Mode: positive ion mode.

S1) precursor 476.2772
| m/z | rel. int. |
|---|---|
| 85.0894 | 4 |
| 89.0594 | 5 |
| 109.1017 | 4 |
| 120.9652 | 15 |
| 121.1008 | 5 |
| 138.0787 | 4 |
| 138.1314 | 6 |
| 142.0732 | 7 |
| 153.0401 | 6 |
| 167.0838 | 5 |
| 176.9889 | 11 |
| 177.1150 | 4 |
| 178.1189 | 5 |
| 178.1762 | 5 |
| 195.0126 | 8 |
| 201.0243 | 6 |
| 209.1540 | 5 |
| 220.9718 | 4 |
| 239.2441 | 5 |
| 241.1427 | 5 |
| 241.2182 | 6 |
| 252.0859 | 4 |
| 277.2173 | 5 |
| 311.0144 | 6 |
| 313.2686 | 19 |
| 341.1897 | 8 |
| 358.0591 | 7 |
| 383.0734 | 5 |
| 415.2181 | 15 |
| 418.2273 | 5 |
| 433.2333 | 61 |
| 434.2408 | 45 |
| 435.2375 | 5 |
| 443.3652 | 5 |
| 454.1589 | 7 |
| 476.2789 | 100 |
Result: Fragments with one fitting formula: 121.1008 C9H13+, 109.1017 C8H13+, 89.0594 C4H9O2+. Elutes at 353 s.

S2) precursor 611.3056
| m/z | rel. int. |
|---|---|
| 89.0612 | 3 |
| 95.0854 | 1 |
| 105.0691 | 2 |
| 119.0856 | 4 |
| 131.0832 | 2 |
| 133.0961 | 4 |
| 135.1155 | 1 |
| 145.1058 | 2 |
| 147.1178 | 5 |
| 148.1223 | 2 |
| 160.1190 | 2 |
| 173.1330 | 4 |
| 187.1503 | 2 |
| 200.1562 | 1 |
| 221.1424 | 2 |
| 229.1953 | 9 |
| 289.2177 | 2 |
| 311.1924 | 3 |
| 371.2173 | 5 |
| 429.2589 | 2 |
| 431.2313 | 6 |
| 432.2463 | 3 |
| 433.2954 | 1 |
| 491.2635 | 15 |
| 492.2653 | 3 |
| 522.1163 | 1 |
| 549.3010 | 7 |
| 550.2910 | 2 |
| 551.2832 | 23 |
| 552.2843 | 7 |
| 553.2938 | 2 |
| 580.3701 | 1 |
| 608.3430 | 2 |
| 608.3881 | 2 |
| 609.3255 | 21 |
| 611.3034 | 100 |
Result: Ion formula probably C29H48NaO12+. This scan alone may not settle the call. Elutes at 361 s.

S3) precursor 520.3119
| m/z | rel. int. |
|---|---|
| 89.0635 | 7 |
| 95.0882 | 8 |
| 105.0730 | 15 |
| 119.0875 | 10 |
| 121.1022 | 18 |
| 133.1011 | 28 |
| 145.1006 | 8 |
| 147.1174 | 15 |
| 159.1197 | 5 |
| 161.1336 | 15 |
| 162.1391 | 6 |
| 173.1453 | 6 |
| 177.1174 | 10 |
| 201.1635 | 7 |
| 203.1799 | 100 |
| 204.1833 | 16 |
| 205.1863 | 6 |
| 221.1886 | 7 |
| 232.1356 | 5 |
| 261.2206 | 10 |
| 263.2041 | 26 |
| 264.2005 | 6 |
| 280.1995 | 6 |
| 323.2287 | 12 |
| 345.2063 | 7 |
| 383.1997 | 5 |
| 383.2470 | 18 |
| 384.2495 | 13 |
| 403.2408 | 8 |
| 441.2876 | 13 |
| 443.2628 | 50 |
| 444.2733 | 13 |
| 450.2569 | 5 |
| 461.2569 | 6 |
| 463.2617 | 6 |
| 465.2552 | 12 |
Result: Fragments: 443.2628 C23H39O8+, 203.1799 C15H23+, 147.1174 C11H15+. Ion formula probably C25H46NO10+. Elutes at 355 s.

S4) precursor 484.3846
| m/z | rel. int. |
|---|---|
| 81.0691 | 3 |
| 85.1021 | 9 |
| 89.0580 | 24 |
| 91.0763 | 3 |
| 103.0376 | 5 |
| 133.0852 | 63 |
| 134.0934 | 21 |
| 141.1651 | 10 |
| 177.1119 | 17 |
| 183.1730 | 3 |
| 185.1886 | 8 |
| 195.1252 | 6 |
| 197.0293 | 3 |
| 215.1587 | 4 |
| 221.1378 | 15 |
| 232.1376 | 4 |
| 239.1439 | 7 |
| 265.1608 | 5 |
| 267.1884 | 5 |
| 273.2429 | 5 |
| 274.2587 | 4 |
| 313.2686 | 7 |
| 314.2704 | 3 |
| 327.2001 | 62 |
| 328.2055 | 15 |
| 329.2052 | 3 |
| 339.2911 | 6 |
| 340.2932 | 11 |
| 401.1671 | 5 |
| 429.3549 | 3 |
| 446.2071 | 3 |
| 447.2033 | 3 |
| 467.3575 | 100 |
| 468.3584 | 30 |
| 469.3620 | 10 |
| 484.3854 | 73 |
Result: Fragment formulas: 467.3575 C24H51O8+, 327.2001 C14H31O8+, 221.1378 C10H21O5+. Tentatively CCCCCCCCCCOCCOCCOCCOCCOCCOCCOCCO or a related isomer (C24H50O8, [M+NH4]+). Class: Organooxygen compounds. Elutes at 358 s.
Candidates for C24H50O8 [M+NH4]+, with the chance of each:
- 0.56 CCCCCCCCCCOCCOCCOCCOCCOCCOCCOCCO
- 0.06 CC(C)CCCCCCCOCCOCCOCCOCCOCCOCCOCCO
- 0.38 other

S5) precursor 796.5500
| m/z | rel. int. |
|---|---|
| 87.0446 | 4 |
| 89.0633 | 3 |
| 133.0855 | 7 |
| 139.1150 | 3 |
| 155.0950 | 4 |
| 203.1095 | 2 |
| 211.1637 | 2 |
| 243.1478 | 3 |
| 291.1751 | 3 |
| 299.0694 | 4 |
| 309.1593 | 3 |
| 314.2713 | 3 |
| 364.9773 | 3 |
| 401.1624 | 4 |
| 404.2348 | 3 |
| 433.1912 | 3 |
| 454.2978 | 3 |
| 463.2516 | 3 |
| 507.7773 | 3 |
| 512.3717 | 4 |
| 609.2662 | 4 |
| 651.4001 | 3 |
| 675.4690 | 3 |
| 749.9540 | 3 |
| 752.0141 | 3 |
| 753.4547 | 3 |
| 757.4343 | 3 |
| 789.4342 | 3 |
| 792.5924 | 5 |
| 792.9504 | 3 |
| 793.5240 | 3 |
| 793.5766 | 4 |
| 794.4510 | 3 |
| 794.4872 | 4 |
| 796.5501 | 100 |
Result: Ion formula probably C42H80NNaO9P+. Another ion of the same compound would help confirm this. Elutes at 352 s.

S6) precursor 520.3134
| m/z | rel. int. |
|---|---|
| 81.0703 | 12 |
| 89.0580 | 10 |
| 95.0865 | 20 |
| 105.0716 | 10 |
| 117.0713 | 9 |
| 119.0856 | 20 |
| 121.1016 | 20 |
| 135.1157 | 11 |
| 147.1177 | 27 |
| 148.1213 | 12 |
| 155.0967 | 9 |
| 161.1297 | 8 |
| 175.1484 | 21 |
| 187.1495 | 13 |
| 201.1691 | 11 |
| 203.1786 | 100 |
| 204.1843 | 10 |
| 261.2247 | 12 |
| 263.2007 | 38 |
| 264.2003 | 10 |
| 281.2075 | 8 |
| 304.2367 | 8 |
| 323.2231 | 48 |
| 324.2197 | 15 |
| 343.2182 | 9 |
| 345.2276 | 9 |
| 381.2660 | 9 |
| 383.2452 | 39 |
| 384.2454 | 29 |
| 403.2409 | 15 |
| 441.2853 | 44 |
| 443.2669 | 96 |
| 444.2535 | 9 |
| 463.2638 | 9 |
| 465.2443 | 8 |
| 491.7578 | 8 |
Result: Ion formula probably C25H46NO10+. This scan alone may not settle the call. Elutes at 354 s.

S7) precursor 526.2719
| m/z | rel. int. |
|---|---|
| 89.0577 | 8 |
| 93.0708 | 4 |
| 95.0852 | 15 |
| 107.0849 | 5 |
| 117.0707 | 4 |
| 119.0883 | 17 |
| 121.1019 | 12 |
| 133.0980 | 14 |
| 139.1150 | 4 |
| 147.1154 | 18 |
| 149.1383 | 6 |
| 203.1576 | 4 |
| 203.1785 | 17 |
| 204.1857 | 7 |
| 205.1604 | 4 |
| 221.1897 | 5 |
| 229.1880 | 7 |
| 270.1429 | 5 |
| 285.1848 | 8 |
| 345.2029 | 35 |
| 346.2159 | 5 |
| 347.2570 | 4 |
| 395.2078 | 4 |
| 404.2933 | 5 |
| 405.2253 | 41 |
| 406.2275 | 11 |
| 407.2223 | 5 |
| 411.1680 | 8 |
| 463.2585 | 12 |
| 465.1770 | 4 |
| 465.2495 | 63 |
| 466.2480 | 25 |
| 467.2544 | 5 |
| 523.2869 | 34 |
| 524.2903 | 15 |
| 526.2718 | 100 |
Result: Mass differences fit C2H4O2 to 466.2480. Fragments with one fitting formula: 121.1019 C9H13+, 107.0849 C8H11+, 95.0852 C7H11+. Elutes at 354 s.

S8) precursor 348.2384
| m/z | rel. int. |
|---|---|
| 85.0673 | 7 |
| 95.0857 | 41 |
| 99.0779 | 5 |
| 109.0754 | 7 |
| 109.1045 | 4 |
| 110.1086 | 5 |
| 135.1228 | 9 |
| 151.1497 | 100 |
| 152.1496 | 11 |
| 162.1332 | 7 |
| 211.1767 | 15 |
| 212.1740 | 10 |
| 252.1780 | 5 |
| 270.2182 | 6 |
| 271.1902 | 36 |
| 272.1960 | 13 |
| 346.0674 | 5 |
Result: Ion formula probably C17H34NO6+. This scan alone may not settle the call. Some main peaks are unassigned, so the spectrum may be mixed. Elutes at 351 s.

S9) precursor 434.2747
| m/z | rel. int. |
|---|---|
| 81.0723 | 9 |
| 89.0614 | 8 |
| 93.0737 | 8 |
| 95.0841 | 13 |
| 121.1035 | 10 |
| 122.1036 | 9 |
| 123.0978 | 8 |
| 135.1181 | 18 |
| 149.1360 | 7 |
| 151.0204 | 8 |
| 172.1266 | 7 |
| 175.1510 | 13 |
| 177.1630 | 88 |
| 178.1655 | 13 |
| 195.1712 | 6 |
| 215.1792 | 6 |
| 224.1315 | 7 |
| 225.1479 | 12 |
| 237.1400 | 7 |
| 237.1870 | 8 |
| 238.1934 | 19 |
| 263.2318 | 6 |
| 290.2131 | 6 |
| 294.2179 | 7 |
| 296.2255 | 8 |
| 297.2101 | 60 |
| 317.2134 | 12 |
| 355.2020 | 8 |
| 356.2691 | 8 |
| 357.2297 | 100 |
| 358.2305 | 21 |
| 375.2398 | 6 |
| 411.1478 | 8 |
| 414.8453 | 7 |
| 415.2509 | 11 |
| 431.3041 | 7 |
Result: The ion is C21H40NO8+. This scan alone may not settle the call. Elutes at 349 s.

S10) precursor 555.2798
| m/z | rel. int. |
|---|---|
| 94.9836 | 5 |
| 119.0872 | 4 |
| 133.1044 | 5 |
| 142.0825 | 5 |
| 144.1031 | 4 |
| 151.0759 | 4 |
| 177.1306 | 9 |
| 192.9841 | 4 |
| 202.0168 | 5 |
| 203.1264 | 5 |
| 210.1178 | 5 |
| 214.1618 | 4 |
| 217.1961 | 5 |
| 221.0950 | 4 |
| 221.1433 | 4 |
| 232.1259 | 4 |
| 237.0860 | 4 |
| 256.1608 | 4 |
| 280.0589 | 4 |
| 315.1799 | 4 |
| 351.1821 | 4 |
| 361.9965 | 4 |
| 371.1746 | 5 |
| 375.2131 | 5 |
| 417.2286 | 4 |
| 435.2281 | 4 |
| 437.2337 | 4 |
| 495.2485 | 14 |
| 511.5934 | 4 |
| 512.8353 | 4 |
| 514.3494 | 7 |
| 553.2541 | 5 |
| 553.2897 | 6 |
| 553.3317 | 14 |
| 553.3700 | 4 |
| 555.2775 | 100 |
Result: Ion formula probably C26H44NaO11+. This scan alone may not settle the call. Elutes at 350 s.

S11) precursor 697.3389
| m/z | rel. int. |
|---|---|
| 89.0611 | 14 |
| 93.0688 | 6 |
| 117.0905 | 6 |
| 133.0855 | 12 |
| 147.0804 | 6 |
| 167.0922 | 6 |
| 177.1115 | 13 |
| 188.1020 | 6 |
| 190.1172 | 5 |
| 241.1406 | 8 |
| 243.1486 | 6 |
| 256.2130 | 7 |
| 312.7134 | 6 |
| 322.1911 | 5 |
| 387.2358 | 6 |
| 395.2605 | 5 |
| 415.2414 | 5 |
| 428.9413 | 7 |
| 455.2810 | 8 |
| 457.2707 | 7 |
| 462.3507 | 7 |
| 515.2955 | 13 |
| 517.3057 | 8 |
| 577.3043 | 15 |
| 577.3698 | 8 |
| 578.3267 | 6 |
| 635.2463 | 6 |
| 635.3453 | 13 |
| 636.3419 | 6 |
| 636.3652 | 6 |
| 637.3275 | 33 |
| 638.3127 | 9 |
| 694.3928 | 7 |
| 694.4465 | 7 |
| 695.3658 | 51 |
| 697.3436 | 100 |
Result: Ion formula probably C33H54NaO14+. This scan alone may not settle the call. Elutes at 361 s.

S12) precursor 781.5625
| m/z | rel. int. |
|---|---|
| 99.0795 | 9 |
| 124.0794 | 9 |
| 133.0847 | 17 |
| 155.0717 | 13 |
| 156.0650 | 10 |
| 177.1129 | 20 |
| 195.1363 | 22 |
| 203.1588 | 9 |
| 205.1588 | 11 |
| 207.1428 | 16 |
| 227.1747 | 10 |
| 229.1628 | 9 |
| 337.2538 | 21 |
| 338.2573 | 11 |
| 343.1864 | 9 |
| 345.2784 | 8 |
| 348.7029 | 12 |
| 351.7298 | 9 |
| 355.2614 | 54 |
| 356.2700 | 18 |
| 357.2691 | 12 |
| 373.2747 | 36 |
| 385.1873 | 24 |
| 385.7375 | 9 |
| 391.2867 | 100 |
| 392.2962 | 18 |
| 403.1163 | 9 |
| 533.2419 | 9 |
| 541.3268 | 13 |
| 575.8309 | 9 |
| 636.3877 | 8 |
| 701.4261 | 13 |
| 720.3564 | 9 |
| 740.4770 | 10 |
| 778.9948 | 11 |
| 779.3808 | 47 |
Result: Fragment formulas: 385.1873 C19H29O8+, 373.2747 C24H37O3+, 355.2614 C24H35O2+, 337.2538 C24H33O+, 205.1588 C14H21O+, 195.1363 C12H19O2+. Ion formula probably C48H77O8+. Elutes at 360 s.

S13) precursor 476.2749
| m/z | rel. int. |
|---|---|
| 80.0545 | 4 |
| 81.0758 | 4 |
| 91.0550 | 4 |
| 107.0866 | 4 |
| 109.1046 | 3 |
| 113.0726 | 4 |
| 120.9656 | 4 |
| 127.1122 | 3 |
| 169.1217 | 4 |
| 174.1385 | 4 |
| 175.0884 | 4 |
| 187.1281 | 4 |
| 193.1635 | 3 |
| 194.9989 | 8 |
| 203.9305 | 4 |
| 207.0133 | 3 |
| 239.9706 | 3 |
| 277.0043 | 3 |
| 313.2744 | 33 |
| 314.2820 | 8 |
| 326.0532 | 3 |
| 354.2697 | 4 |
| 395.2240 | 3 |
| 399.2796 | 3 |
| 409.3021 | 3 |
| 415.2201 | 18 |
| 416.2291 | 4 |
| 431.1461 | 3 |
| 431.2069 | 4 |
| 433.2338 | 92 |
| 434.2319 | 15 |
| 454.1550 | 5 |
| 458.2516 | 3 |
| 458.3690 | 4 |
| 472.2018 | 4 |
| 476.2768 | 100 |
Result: Main product ions: 433.2338 C19H39NaO7P+, 415.2201 C19H37NaO6P+, 313.2744 C19H37O3+. A weak lead: LPE 16:0, C21H44NO7P, [M+Na]+. Elutes at 354 s.

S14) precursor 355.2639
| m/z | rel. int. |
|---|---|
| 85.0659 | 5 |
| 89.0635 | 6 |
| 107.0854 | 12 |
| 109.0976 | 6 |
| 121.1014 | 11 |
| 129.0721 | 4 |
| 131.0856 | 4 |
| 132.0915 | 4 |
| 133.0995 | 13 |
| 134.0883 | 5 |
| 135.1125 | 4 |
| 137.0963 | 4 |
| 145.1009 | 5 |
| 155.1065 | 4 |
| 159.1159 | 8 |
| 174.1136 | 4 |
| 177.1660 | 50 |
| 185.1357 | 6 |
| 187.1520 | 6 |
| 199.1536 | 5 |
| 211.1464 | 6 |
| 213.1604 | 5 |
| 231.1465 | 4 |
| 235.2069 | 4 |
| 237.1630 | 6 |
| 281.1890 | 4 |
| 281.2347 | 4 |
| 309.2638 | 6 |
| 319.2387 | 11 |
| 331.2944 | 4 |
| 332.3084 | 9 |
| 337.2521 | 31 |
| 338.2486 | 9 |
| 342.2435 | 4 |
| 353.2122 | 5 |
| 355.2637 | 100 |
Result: Peaks explained: 337.2521 C24H33O+, 121.1014 C9H13+, 107.0854 C8H11+. Ion formula probably C24H35O2+. Elutes at 359 s.

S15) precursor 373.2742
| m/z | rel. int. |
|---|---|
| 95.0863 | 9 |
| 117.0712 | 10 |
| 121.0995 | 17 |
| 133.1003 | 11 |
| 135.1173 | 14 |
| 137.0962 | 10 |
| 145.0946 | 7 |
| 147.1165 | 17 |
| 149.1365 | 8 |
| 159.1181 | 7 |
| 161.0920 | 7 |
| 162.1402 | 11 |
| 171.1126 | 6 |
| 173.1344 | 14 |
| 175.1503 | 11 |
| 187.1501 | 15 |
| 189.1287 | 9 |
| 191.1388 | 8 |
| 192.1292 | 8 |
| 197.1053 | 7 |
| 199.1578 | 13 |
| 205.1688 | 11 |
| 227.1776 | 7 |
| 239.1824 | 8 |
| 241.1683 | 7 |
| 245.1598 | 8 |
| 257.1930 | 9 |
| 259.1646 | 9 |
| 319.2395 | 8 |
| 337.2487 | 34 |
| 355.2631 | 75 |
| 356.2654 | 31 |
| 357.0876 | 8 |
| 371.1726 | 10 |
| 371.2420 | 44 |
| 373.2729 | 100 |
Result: The ion is C24H37O3+. May be an in-source fragment. Elutes at 359 s.

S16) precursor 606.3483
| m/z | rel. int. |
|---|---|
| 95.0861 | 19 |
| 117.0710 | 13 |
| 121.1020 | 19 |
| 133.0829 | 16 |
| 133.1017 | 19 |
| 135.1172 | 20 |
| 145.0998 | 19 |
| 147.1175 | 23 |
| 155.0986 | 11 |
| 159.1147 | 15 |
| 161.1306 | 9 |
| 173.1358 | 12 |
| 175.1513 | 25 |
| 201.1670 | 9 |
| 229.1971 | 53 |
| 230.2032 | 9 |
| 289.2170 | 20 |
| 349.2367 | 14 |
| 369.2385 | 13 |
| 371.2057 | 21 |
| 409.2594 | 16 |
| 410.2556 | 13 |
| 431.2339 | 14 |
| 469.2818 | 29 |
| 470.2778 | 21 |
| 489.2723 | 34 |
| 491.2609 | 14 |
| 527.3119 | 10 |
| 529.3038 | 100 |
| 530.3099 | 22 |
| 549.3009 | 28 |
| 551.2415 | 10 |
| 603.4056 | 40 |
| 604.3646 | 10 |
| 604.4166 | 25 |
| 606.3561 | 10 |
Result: Ion formula probably C29H52NO12+. This scan alone may not settle the call. Elutes at 361 s.

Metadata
Organism or sample type: Homo sapiens
MS platform: maXis
Study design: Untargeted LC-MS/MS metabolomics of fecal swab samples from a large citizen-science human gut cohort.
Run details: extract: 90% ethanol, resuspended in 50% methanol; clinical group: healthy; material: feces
Dataset: AmericanGut3K dataset
Accession: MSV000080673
